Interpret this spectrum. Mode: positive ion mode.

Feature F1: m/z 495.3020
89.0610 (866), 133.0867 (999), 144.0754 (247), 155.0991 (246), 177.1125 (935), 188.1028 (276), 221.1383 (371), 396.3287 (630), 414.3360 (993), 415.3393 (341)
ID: Small ions: 144.0754 C5H10N3O2+. Retention time: 3.7 min.

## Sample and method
Sample origin: Homo sapiens
MS platform: maXis
Study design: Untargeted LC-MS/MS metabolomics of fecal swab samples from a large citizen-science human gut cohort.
Sample: extract: 90% ethanol, resuspended in 50% methanol; material: feces; clinical group: healthy
Project: AmericanGut3K dataset
